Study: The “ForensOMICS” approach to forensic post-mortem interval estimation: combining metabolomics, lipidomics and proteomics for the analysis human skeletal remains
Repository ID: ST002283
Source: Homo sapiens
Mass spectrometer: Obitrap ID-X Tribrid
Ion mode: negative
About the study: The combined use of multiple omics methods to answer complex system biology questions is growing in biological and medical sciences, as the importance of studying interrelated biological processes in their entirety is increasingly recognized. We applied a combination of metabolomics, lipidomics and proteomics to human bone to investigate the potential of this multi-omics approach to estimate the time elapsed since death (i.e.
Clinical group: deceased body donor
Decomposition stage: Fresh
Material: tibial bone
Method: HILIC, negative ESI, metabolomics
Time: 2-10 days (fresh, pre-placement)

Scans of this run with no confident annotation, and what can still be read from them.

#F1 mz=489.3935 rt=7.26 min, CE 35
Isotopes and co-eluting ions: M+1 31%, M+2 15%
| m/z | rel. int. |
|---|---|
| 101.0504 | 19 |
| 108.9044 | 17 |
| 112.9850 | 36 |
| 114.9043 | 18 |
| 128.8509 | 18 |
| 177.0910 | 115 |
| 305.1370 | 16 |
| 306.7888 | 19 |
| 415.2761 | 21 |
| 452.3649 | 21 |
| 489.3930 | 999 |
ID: The ion is C31H53O4-. A better scan would help confirm this.

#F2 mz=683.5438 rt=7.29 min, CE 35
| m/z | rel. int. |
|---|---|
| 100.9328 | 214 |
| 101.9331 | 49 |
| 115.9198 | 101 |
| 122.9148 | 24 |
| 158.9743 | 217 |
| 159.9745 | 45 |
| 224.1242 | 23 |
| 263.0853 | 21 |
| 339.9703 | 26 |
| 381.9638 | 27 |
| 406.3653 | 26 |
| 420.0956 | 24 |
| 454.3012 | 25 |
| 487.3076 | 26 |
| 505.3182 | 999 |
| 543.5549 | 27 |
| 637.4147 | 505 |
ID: Best ion formula, uncertain: C40H75O8-. Some main peaks are unassigned, so the spectrum may be mixed. The spectrum may be mixed.

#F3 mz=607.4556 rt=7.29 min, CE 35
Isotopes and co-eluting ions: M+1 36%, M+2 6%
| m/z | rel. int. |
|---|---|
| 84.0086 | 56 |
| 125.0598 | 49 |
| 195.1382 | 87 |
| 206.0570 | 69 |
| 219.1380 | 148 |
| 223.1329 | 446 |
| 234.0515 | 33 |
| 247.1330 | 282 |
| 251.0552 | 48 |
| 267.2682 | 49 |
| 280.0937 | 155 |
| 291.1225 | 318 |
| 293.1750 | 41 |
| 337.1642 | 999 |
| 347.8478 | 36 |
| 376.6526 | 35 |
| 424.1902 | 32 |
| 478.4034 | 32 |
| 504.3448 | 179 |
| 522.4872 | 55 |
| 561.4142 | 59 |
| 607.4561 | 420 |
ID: C36H63O7-; most likely C36H64O7 as [M-H]-. No structure assigned. Confidence 0.88.

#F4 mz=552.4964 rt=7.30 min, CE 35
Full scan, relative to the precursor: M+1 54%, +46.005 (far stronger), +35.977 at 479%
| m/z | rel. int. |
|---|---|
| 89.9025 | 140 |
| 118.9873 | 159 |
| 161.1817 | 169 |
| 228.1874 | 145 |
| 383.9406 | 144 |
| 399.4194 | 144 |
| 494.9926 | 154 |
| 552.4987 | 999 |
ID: Best ion formula, uncertain: C34H66NO4-. Another ion of the same compound would help confirm this.

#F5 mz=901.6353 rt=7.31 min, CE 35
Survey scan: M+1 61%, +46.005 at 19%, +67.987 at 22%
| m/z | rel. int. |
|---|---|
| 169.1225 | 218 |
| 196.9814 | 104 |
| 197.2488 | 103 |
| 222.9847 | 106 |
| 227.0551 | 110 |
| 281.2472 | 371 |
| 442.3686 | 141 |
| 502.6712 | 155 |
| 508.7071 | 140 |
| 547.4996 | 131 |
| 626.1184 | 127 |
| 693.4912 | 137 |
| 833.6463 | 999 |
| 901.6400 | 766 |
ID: C51H90NaO11-; most likely C50H90O9 as [M-H+HCOONa]-. No structure assigned. Another ion of the same compound would help confirm this. Confidence 0.71.

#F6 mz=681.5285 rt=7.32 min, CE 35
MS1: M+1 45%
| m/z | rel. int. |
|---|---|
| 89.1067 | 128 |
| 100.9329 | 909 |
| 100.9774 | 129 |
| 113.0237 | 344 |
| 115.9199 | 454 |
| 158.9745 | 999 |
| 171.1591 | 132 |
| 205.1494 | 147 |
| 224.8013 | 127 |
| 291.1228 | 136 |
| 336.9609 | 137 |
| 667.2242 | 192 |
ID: Reads as inorganic or metal-containing ion. Confidence 0.80.

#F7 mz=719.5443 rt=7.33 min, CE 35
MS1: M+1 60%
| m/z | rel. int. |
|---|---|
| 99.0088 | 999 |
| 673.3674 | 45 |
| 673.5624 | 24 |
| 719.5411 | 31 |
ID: Best ion formula, uncertain: C43H75O8-.

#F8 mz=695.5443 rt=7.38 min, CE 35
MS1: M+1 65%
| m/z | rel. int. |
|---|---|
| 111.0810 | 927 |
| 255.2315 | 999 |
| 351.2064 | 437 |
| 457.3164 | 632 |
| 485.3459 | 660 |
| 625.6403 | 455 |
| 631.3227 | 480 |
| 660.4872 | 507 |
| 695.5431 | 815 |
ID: Best ion formula, uncertain: C41H75O8-.

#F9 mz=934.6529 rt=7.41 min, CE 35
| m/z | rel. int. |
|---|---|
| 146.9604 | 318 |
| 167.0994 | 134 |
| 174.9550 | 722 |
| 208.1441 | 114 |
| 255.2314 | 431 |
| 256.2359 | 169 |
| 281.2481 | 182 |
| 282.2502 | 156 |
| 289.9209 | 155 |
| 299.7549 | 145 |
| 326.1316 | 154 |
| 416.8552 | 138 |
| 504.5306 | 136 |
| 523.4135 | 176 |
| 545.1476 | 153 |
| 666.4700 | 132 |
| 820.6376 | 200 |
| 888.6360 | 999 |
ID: Best ion formula, uncertain: C53H93NO10P-. The spectrum may be mixed.

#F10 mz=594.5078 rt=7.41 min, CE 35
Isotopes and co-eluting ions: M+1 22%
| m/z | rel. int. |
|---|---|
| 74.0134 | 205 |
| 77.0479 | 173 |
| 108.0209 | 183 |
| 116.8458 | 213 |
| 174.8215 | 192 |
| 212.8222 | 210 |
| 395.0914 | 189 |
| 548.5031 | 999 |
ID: Losses from the precursor: CH2O2 to 548.5031. Best ion formula, uncertain: C36H68NO5-. Confidence 0.60.

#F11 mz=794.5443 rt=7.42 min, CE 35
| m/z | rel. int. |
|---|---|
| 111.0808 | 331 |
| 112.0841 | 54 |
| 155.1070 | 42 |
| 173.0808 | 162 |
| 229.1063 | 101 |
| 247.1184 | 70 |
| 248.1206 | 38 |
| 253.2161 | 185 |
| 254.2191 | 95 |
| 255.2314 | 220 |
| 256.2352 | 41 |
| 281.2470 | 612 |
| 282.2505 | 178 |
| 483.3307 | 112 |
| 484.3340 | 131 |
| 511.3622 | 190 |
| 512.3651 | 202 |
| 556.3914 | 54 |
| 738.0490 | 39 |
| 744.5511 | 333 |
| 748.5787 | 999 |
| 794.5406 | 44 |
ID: Best ion formula, uncertain: C42H82ClNO8P-. Confidence 0.58. The spectrum may be mixed.

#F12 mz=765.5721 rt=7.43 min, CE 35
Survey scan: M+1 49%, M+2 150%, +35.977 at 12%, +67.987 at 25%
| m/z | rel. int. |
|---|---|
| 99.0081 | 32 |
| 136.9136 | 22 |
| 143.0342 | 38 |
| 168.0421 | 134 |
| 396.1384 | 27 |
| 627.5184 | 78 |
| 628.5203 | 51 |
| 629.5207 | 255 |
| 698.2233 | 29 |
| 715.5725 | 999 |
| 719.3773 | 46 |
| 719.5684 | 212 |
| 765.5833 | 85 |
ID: Losses from the precursor: CH2O2 to 719.5684. Best ion formula, uncertain: C41H83ClN2O6P-. Confidence 0.64.

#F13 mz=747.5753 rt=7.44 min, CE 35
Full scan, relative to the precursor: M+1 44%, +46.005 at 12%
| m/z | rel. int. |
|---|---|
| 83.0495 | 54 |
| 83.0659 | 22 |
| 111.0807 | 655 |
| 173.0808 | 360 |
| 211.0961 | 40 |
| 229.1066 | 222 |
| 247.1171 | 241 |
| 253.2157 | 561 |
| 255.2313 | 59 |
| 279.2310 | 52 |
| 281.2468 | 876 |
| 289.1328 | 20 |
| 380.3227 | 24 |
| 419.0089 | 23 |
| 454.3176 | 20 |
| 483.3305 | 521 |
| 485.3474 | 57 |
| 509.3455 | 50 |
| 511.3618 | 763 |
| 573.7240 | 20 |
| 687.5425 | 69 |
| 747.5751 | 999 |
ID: C45H79O8-; most likely C45H80O8 as [M-H]-. No structure assigned. Class: Glycerolipids. Confidence 0.89.

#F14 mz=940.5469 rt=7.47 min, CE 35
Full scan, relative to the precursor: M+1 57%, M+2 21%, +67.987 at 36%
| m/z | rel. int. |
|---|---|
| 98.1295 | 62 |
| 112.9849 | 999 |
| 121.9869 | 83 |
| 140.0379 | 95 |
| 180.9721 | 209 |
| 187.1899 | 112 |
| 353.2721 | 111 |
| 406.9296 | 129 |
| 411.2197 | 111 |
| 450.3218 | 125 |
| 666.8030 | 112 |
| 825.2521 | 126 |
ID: Best ion formula, uncertain: C52H78NO14-. A better scan would help confirm this. Some main peaks are unassigned, so the spectrum may be mixed.

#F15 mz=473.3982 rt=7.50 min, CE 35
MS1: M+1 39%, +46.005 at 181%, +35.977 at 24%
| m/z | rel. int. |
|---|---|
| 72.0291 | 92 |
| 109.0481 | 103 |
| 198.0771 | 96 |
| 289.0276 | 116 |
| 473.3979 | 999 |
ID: Best ion formula, uncertain: C31H53O3-. Another ion of the same compound would help confirm this.

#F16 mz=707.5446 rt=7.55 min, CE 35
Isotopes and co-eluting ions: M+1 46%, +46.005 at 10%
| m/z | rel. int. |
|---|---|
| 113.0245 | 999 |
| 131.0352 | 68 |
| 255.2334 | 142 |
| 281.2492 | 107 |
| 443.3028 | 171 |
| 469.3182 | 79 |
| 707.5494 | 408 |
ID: Best ion formula, uncertain: C42H75O8-.

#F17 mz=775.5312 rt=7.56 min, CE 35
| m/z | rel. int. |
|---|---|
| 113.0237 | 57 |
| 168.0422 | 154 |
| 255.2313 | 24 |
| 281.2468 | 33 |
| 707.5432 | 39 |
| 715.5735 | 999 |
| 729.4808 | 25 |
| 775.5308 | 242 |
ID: The ion is C43H76NaO10-. Another ion of the same compound would help confirm this. Some main peaks are unassigned, so the spectrum may be mixed. The spectrum may be mixed.

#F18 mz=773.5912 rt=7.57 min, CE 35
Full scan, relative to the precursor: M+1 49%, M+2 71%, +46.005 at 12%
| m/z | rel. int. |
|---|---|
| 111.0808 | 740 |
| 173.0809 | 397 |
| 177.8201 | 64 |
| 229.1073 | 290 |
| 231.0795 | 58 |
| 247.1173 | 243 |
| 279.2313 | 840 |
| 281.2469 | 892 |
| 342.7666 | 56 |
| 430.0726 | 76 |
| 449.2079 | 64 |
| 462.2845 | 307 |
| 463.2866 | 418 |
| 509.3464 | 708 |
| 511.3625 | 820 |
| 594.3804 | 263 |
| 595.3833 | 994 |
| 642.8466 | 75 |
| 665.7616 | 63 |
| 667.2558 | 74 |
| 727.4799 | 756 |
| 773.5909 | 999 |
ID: The ion is C47H81O8-. Confidence 0.95.

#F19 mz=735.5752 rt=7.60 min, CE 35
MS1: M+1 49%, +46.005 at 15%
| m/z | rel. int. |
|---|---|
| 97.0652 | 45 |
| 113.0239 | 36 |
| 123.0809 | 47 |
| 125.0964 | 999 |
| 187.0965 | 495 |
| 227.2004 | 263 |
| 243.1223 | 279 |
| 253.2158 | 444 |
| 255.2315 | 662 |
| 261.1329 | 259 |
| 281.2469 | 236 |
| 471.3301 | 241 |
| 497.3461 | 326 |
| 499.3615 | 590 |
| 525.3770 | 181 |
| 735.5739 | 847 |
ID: C44H79O8-; most likely C44H80O8 as [M-H]-. No structure assigned. Confidence 0.98.

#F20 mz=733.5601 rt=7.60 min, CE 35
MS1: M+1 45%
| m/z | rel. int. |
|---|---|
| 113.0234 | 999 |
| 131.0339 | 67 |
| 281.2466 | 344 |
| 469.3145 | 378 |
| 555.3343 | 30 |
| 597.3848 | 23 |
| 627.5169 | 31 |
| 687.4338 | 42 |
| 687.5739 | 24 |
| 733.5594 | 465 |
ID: C44H77O8-; most likely C44H78O8 as [M-H]-. No structure assigned. Class: Glycerolipids. Confidence 0.82.

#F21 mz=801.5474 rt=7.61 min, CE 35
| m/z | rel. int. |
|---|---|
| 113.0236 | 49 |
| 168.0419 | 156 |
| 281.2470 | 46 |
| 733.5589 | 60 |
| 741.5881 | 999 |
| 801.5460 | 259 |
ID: Best ion formula, uncertain: C45H78NaO10-. Another ion of the same compound would help confirm this. Some main peaks are unassigned, so the spectrum may be mixed. The spectrum may be mixed.

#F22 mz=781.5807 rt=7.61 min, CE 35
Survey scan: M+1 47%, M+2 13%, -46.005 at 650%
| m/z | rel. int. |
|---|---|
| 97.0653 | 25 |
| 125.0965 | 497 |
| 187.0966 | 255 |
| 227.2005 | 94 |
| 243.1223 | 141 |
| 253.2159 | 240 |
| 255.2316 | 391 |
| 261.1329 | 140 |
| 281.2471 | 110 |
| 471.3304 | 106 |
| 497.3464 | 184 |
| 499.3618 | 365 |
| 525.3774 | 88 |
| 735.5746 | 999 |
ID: Losses from the precursor: CH2O2 to 735.5746. Best ion formula, uncertain: C45H81O10-. Confidence 0.75.
